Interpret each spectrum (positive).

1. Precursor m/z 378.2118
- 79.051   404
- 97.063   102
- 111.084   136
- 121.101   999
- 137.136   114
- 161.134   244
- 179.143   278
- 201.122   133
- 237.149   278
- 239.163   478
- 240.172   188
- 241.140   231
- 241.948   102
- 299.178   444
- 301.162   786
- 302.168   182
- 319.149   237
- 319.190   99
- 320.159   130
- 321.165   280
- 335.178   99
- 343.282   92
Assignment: C17H32NO8+; most likely C17H28O8 as [M+NH4]+. No structure assigned. Likely class: Carboxylic acids and derivatives. This scan alone may not settle the call. Estimated probability 0.90. Retention time: 278 s.
Structure candidates for C17H28O8 [M+NH4]+, most likely first: [5-acetyloxy-3,3-bis(2-acetyloxyethyl)pentyl] acetate, CC(=O)OCCC(CCOC(C)=O)(CCOC(C)=O)CCOC(C)=O: 13%; 4,6,8-triacetyloxynonan-2-yl acetate, CC(=O)OC(C)CC(CC(CC(C)OC(C)=O)OC(C)=O)OC(C)=O: 10%; [(2R,3R,4R,5S)-3,4,5-triacetyloxynonan-2-yl] acetate, CCCCC(OC(C)=O)C(OC(C)=O)C(OC(C)=O)C(C)OC(C)=O: 5%; other: 72%
Fragment ions: 121.101 C9H13+; 179.143 C12H19O+; 237.149 C14H21O3+; 239.163 C14H23O3+; 301.162 C15H25O6+

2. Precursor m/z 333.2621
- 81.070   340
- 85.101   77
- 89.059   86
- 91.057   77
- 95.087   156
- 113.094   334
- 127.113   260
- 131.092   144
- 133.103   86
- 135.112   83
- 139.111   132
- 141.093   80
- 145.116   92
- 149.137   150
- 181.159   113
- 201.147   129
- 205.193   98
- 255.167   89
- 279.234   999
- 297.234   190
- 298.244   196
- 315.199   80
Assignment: Ion formula probably C18H37O5+. This scan alone may not settle the call. Retention time: 287 s.

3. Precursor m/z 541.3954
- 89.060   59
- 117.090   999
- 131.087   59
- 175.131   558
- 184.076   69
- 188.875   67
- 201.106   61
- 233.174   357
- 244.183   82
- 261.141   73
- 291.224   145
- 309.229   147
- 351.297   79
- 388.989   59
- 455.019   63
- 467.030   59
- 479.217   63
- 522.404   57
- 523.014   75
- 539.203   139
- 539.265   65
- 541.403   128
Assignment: Likely PPG (9), CC(O)COC(C)COC(C)COC(C)COC(C)COC(C)COC(C)COC(C)COC(C)CO (C27H56O10, [M+H]+). Estimated probability 0.83. Retention time: 282 s.
Structure candidates for C27H56O10 [M+H]+, most likely first: PPG (9), CC(O)COC(C)COC(C)COC(C)COC(C)COC(C)COC(C)COC(C)COC(C)CO: 83%; other: 17%
Fragment ions: 89.060 C4H9O2+ (*COC(C)CO); 117.090 C6H13O2+; 175.131 C9H19O3+; 233.174 C12H25O4+

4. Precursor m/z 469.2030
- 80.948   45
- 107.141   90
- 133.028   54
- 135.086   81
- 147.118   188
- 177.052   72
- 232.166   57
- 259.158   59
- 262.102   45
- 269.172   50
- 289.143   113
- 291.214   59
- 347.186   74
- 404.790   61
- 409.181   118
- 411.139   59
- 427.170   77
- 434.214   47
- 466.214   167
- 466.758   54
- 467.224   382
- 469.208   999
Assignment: Precursor loses C2H4O2 to 409.181. Retention time: 291 s.

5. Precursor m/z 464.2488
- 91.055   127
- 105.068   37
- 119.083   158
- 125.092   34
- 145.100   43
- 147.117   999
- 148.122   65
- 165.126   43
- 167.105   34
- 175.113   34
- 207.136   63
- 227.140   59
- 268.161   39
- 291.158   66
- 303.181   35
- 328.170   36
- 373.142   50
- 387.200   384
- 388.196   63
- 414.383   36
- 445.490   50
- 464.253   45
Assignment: Ion formula probably C21H38NO10+. Estimated probability 0.59. Retention time: 293 s.
Fragment ions: 91.055 C7H7+; 145.100 C11H13+; 147.117 C11H15+; 165.126 C11H17O+; 387.200 C19H31O8+; 388.196 C18H30NO8+; 464.253 C21H38NO10+ (precursor)

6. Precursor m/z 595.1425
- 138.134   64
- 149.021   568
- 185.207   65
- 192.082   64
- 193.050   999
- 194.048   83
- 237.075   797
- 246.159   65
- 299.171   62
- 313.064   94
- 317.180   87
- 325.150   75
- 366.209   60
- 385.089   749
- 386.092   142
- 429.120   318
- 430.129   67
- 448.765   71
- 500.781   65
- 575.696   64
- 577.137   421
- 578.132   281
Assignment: C30H27O13+; most likely C30H26O13 as [M+H]+. No structure assigned. This scan alone may not settle the call. Estimated probability 0.72. Retention time: 303 s.
Structure candidates for C30H26O13 [M+H]+, most likely first: O=C(O)c1ccc(C(=O)OCCOC(=O)c2ccc(C(=O)OCCOC(=O)c3ccc(C(=O)OCCO)cc3)cc2)cc1: 35%; other: 65%
Fragment ions: 193.050 C10H9O4+; 237.075 C12H13O5+; 385.089 C20H17O8+

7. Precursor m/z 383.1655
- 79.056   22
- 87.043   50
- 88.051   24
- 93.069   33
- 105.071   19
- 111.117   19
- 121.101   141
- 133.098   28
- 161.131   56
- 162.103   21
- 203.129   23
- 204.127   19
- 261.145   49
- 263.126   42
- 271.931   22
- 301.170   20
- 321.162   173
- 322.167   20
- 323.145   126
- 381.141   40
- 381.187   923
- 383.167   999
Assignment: C17H28NaO8+; most likely C17H28O8 as [M+Na]+. No structure assigned. Retention time: 279 s.

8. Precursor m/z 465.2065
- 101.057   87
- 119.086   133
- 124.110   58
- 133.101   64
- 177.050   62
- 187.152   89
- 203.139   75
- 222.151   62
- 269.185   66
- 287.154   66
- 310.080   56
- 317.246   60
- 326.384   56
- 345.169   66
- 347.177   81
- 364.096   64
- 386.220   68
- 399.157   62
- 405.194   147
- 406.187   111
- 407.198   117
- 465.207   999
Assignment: Ion formula probably C22H34NaO9+. This scan alone may not settle the call. Retention time: 289 s.

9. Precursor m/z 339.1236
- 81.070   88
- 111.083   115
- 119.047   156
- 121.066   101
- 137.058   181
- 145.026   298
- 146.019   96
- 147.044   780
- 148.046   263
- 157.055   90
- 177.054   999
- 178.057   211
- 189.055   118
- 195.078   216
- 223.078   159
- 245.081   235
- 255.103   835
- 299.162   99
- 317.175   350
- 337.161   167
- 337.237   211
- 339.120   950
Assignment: Likely Demethoxycurcumin, COc1cc(C=CC(=O)CC(=O)C=Cc2ccc(O)cc2)ccc1O or a close isomer (C20H18O5, [M+H]+). Estimated probability 0.90. Retention time: 301 s.
Structure candidates for C20H18O5 [M+H]+, most likely first: Demethoxycurcumin, COc1cc(C=CC(=O)CC(=O)C=Cc2ccc(O)cc2)ccc1O: 25%; COc1cc(C=CC(=O)CC(=O)C=Cc2cccc(O)c2)ccc1O: 15%; COc1ccc(C=CC(=O)CC(=O)C=Cc2cccc(O)c2)cc1O: 8%; COc1ccc(O)cc1C=CC(=O)CC(=O)C=Cc1ccc(O)cc1: 7%; COc1ccc(C=CC(=O)CC(=O)C=Cc2ccc(O)cc2)cc1O: 7%; other: 38%
Fragment ions: 81.070 C6H9+; 147.044 C9H7O2+; 177.054 C10H9O3+; 189.055 C11H9O3+; 245.081 C14H13O4+; 255.103 C16H15O3+; 339.120 C20H19O5+ (precursor)

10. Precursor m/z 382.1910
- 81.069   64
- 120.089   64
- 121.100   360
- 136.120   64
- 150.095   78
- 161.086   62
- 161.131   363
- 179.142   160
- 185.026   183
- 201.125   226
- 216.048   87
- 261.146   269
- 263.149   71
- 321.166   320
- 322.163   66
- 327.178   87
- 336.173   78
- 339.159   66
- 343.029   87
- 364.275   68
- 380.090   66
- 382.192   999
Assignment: Low-mass fragments fit 81.069 C6H9+. Retention time: 280 s.

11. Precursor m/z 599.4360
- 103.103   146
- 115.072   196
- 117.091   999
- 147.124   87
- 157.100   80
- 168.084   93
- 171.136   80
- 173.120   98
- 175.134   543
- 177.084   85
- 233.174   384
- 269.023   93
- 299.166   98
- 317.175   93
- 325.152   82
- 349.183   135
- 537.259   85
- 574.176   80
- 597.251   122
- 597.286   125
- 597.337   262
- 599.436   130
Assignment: [M+H]+ of C30H62O11; best candidate, uncertain: PPG (10), CC(O)COC(C)COC(C)COC(C)COC(C)COC(C)COC(C)COC(C)COC(C)COC(C)CO. Retention time: 301 s.

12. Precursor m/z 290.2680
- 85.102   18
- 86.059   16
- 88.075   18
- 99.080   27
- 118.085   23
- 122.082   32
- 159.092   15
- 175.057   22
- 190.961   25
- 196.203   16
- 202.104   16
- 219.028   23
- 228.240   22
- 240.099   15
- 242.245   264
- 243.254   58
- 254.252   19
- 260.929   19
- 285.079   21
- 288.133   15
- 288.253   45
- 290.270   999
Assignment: Ion formula probably C16H36NO3+. Retention time: 298 s.

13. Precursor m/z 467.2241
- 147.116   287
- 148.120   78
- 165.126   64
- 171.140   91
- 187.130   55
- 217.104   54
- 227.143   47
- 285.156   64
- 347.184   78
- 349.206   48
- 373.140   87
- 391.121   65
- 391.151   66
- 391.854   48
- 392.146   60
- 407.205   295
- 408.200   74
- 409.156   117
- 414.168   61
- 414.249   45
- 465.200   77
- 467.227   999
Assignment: Ion formula probably C22H36NaO9+. This scan alone may not settle the call. Retention time: 296 s.

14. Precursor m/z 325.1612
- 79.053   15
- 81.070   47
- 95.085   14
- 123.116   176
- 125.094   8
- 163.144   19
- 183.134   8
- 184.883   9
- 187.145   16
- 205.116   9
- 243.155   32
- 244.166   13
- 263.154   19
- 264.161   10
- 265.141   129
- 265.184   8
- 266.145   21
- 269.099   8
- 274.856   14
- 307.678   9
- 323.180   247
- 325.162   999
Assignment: C15H26NaO6+; most likely C15H26O6 as [M+Na]+. No structure assigned. Estimated probability 0.95. Retention time: 300 s.
Structure candidates for C15H26O6 [M+Na]+, most likely first: 2,2-bis(acetyloxymethyl)heptyl acetate, CCCCCC(COC(C)=O)(COC(C)=O)COC(C)=O: 8%; (3,6-diacetyloxy-2,4-dimethylheptyl) acetate, CC(=O)OCC(C)C(OC(C)=O)C(C)CC(C)OC(C)=O: 8%; other: 84%
Fragment ions: 81.070 C6H9+; 95.085 C7H11+; 123.116 C9H15+; 243.155 C11H24NaO4+; 265.141 C13H22NaO4+; 325.162 C15H26NaO6+ (precursor)

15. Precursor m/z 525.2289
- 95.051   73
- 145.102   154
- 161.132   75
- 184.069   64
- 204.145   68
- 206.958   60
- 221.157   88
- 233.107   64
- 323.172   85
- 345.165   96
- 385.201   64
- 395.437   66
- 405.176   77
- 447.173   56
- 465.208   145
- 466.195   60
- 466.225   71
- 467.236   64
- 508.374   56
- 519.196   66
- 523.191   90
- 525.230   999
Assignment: Ion formula probably C24H38NaO11+. This scan alone may not settle the call. Retention time: 291 s.

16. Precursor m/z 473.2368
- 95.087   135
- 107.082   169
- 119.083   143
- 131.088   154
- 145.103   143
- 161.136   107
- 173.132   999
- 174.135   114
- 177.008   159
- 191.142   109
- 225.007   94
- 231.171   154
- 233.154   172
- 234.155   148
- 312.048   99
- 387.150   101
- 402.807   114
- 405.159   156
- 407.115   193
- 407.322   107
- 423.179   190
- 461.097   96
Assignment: Ion formula probably C23H37O10+. This scan alone may not settle the call. Much of the strong signal is not assigned to this ion. Retention time: 306 s.

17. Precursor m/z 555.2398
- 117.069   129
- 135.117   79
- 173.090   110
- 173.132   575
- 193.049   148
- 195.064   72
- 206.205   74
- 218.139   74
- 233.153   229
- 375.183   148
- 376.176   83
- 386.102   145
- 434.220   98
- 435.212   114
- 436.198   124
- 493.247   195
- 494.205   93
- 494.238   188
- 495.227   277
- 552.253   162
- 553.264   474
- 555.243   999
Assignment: Ion formula probably C25H40NaO12+. This scan alone may not settle the call. Retention time: 304 s.

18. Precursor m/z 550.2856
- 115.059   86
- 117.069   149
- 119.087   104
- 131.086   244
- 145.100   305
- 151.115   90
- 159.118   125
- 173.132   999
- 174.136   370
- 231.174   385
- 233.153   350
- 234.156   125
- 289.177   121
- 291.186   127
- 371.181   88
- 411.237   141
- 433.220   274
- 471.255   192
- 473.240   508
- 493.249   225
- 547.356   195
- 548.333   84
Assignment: Ion formula probably C25H44NO12+. This scan alone may not settle the call. Estimated probability 0.81. Retention time: 307 s.
Fragment ions: 117.069 C9H9+; 131.086 C10H11+; 145.100 C11H13+; 173.132 C13H17+; 231.174 C16H23O+; 233.153 C15H21O2+; 289.177 C18H25O3+; 411.237 C22H35O7+; 433.220 C24H33O7+; 471.255 C24H39O9+; 473.240 C23H37O10+; 493.249 C22H39NO11+•

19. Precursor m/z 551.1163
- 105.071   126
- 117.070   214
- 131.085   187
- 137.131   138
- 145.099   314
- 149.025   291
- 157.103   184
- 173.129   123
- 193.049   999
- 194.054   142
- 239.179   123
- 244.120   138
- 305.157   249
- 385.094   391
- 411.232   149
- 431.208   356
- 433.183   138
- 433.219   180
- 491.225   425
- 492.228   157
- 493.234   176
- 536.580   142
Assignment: Ion formula probably C28H23O12+. This scan alone may not settle the call. Retention time: 303 s.

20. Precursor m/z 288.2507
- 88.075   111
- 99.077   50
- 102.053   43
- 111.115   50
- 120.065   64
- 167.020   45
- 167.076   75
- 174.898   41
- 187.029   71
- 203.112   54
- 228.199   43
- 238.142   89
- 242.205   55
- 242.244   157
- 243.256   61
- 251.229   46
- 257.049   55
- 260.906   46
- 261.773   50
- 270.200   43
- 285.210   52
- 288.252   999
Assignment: Precursor loses CH2O2 to 242.244. Low-mass fragments fit 88.075 C4H10NO+. Retention time: 284 s.

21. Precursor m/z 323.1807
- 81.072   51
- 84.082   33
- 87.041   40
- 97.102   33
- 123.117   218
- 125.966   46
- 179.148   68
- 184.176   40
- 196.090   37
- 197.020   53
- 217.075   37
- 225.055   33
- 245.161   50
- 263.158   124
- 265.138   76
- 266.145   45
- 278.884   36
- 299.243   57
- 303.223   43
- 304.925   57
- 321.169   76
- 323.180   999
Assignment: Low-mass fragments fit 123.117 C9H15+, 97.102 C7H13+. Retention time: 298 s.

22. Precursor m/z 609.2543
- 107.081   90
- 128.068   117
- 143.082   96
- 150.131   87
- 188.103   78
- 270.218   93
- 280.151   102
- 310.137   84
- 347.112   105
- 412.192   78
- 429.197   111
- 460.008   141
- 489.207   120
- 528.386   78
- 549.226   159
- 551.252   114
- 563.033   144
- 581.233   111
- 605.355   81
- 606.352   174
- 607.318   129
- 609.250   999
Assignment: Ion formula probably C28H42NaO13+. This scan alone may not settle the call. Retention time: 282 s.

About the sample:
Source: Homo sapiens
Acquired on: maXis
Study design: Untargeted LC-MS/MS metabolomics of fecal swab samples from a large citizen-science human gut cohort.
Clinical group: healthy
Extract: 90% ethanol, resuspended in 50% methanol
Material: feces
Dataset: AmericanGut3K dataset
MassIVE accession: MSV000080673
